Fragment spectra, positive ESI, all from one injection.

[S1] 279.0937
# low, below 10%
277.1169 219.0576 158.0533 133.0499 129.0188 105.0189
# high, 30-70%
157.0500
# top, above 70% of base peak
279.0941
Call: Best ion formula, uncertain: C18H16OP+. RT = 472 s

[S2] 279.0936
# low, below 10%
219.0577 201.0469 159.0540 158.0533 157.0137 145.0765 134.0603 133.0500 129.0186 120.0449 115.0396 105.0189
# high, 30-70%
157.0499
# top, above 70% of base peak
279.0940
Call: Best ion formula, uncertain: C18H16OP+. RT = 483 s

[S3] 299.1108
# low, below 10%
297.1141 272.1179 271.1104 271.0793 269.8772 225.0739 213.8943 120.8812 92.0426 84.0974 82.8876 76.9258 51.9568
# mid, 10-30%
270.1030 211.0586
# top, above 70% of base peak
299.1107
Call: The ion is C12H20NaO7+. RT = 494 s

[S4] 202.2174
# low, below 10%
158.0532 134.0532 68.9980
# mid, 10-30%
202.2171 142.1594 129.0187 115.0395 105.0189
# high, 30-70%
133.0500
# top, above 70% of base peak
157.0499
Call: Best ion formula, uncertain: C12H28NO+. A better scan would help confirm this. Some main peaks are unassigned, so the spectrum may be mixed. RT = 499 s

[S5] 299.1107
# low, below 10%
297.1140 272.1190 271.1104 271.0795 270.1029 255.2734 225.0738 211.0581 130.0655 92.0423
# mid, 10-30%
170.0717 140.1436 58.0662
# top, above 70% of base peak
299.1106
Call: The ion is C12H20NaO7+. RT = 504 s

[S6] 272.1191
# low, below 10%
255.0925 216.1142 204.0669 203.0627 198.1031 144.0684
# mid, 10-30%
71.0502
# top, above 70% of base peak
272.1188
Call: The ion is C18H14N3+. A better scan would help confirm this. RT = 505 s

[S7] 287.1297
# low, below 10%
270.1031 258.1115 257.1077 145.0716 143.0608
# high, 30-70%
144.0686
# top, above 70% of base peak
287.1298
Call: Best ion formula, uncertain: C18H15N4+. (p = 0.64). RT = 506 s.
Peak formulas, by exact mass: 287.1298 = precursor; 270.1031 = C18H12N3+ loss of NH3; 144.0686 = C9H8N2+•; 143.0608 = C9H7N2+

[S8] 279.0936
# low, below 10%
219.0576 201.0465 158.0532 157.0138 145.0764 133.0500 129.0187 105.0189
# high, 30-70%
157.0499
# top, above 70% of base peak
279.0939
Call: Best ion formula, uncertain: C18H16OP+. RT = 506 s

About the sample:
Sample origin: Homo sapiens
Mass spectrometer: Q Exactive
Time: 0.16 h
Material: cultured cells
Treatment: Propionate
Study: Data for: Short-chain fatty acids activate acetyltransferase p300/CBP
